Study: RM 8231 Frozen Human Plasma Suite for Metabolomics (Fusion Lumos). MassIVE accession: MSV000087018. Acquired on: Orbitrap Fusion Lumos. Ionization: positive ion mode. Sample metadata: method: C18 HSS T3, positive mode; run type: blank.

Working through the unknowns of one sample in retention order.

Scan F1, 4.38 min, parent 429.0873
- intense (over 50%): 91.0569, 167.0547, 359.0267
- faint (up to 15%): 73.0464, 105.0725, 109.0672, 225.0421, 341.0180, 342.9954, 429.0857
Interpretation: Likely siloxane background ion.

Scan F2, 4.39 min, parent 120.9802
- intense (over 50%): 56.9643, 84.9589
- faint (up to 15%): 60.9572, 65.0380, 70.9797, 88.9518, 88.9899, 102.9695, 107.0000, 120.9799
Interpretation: Probably not a sample metabolite as such: calcium adduct ion, CaCH5O4+.

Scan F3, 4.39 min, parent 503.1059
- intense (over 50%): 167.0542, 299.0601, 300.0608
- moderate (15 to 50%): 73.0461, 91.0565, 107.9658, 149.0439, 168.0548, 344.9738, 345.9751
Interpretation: Likely siloxane background ion.

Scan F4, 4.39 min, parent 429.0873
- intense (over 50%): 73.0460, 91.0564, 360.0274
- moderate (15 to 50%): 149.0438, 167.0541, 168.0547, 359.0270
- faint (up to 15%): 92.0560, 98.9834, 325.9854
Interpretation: Likely siloxane background ion. A better scan would help confirm this.

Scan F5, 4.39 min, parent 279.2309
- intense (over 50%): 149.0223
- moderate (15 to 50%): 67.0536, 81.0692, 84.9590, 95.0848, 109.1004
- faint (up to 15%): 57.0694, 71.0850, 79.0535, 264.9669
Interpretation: Composition C18H31O2+; not identified further.
Assigned peaks: 57.0694 = C4H9+; 67.0536 = C5H7+; 71.0850 = C5H11+; 79.0535 = C6H7+; 81.0692 = C6H9+; 95.0848 = C7H11+; 109.1004 = C8H13+

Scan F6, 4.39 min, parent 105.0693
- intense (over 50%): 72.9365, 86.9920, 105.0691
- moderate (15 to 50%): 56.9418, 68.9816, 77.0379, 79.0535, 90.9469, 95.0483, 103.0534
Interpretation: Tentative composition C8H9+. May be an in-source fragment. Much of the strong signal is not assigned to this ion.

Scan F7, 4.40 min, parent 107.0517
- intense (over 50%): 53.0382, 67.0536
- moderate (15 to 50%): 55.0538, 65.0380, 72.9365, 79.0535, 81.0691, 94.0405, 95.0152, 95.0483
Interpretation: Tentative composition C4H11OS+. This spectrum alone may not be enough to confirm it. Much of the strong signal is not assigned to this ion.

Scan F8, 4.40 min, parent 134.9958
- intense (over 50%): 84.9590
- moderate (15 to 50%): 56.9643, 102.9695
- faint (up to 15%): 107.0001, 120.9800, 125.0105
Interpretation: Probably not a sample metabolite as such: calcium adduct ion, CaC2H7O4+.

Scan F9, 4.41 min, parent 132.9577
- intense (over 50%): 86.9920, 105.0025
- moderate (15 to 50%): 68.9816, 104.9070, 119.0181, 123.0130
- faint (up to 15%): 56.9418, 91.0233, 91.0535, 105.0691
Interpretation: No confident formula. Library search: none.

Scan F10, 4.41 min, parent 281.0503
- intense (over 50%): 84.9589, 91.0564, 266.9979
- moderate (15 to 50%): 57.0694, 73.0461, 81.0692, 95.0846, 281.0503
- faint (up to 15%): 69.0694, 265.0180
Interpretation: Likely siloxane background ion.

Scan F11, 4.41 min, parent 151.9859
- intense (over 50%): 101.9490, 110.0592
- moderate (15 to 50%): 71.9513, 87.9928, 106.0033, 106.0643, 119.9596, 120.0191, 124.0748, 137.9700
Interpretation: Precursor loses CH4O to 119.9596. No confident formula. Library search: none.

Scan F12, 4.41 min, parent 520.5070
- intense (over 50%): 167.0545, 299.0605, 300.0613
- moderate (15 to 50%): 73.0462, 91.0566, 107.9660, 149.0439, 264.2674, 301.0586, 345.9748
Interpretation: Tentative composition C34H66NO2+. This spectrum alone may not be enough to confirm it. Much of the strong signal is not assigned to this ion.

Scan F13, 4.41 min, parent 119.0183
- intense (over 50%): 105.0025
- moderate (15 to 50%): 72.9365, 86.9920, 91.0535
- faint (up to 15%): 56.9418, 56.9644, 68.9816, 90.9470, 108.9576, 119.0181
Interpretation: Probably not a sample metabolite as such: magnesium adduct ion, MgC2H7O4+.

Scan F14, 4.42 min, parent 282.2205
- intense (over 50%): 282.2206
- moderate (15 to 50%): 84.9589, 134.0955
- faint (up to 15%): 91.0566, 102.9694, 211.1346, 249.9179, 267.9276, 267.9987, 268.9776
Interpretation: Composition C20H28N+; not identified further.

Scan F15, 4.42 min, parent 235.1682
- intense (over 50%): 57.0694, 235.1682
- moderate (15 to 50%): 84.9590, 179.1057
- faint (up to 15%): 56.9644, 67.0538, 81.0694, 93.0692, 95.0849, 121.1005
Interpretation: Tentatively 3,5-Ditert-butyl-4-hydroxybenzaldehyde, CC(C)(C)c1cc(C=O)cc(C(C)(C)C)c1O or a related isomer (C15H22O2, [M+H]+).
Ranked candidates for C15H22O2 [M+H]+: 3,5-Ditert-butyl-4-hydroxybenzaldehyde, CC(C)(C)c1cc(C=O)cc(C(C)(C)C)c1O, p=36%; 3,5-Di-tert-butylsalicylaldehyde, CC(C)(C)c1cc(C=O)c(O)c(C(C)(C)C)c1, p=12%; not listed, p=52%
Assigned peaks: 57.0694 = C4H9+; 67.0538 = C5H7+; 81.0694 = C6H9+; 93.0692 = C7H9+; 95.0849 = C7H11+; 121.1005 = C9H13+; 179.1057 = C11H15O2+; 235.1682 = C15H23O2+ (precursor)

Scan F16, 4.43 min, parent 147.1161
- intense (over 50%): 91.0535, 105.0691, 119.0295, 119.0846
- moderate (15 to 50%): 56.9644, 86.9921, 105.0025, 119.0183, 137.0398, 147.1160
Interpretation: Composition C11H15+; not identified further.

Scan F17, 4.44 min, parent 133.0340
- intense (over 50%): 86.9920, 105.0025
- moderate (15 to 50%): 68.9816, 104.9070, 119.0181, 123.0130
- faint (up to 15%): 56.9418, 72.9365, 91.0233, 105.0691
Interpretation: Probably not a sample metabolite as such: magnesium adduct ion, MgC3H9O4+.

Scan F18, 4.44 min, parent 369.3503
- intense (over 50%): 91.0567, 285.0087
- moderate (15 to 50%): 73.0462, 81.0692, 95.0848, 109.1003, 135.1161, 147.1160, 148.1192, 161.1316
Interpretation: Composition C27H45+; not identified further. A better scan would help confirm this. Much of the strong signal is not assigned to this ion.

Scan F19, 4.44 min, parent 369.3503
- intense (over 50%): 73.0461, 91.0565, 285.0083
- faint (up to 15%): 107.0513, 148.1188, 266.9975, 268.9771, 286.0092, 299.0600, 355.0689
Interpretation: Likely siloxane background ion.

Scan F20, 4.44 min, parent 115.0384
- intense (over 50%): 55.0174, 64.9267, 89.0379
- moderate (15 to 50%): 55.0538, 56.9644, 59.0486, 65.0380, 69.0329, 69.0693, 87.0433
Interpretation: Precursor loses CO to 87.0433, CH2O2 to 69.0329, C2H4O2 to 55.0174. Low-mass fragments fit 87.0433 C4H7O2+, 69.0329 C4H5O+, 65.0380 C5H5+, 59.0486 C3H7O+, 55.0538 C4H7+, 55.0174 C3H3O+. No confident formula. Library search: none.

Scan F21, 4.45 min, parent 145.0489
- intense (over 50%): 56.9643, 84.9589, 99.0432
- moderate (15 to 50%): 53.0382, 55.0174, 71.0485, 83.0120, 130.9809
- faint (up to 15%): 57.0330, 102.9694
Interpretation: Composition C6H9O4+; not identified further. Much of the strong signal is not assigned to this ion.

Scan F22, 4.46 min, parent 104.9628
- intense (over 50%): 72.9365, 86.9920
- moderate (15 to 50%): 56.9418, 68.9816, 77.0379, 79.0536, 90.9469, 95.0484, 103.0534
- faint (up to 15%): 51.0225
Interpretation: Precursor loses CH4O to 72.9365. No confident formula. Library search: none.

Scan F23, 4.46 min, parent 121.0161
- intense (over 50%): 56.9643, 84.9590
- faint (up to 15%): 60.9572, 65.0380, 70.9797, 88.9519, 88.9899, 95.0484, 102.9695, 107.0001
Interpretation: Probably not a sample metabolite as such: calcium adduct ion, CaC2H9O3+.

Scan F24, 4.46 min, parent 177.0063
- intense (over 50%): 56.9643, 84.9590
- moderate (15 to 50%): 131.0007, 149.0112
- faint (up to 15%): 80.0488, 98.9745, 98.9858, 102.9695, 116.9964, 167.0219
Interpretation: Probably not a sample metabolite as such: calcium adduct ion, CaC4H9O5+.

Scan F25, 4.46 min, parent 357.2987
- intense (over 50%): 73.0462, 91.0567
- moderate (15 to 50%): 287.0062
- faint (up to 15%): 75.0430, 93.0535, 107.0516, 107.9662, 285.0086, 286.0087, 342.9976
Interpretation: Tentative composition C21H41O4+. Much of the strong signal is not assigned to this ion.

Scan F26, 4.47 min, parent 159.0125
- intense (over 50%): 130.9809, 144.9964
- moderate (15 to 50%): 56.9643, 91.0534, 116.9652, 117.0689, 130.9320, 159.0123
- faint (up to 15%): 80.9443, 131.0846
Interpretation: Precursor loses C2H4 to 130.9809, C3H6 to 116.9652. No confident formula. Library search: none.

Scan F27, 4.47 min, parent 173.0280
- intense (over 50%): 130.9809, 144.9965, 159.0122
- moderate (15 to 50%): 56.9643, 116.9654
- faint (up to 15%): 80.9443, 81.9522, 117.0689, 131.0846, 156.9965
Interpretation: Likely inorganic or metal-containing ion. A better scan would help confirm this.

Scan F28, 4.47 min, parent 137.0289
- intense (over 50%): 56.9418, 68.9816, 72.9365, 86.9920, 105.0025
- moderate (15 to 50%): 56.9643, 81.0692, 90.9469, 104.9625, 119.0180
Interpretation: Precursor loses H2O to 119.0180, CH4O to 105.0025. No confident formula. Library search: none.

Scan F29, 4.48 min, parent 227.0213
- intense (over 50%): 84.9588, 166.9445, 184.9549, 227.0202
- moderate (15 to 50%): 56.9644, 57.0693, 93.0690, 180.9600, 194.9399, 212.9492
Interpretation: Low-mass fragments fit 57.0693 C4H9+. No confident formula. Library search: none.

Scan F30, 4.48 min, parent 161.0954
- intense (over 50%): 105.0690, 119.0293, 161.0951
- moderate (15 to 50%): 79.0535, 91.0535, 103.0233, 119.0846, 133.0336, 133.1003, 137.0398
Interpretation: Composition C11H13O+; not identified further.

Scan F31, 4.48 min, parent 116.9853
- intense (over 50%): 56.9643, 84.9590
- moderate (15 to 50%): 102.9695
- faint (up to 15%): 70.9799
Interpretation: Likely inorganic or metal-containing ion.

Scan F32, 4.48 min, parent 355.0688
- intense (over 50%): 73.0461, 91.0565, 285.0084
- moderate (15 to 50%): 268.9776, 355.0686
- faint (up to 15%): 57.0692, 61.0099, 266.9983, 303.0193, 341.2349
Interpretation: Likely siloxane background ion.

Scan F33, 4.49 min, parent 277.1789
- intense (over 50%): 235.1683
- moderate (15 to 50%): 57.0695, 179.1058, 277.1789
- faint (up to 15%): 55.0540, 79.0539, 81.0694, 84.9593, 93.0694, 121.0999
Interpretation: Ion C17H25O3+, likely [M+H]+ of C17H24O3; structure open.
Ranked candidates for C17H24O3 [M+H]+: (2,6-ditert-butyl-4-formylphenyl) acetate, CC(=O)Oc1c(C(C)(C)C)cc(C=O)cc1C(C)(C)C, p=29%; (2,4-ditert-butyl-6-formylphenyl) acetate, CC(=O)Oc1c(C=O)cc(C(C)(C)C)cc1C(C)(C)C, p=5%; (3,6-ditert-butyl-2-formylphenyl) acetate, CC(=O)Oc1c(C(C)(C)C)ccc(C(C)(C)C)c1C=O, p=3%; CC(=O)OC=C1C=C(C(C)(C)C)C(=O)C(C(C)(C)C)=C1, p=3%; not listed, p=60%
Assigned peaks: 55.0540 = C4H7+; 57.0695 = C4H9+; 79.0539 = C6H7+; 81.0694 = C6H9+; 93.0694 = C7H9+; 121.0999 = C9H13+; 179.1058 = C11H15O2+; 235.1683 = C15H23O2+; 277.1789 = C17H25O3+ (precursor)

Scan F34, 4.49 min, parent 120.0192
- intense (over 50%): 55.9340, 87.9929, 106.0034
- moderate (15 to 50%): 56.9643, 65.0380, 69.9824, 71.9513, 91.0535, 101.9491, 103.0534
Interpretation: Precursor loses CH4O to 87.9929. Low-mass fragments fit 65.0380 C5H5+. No confident formula. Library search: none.
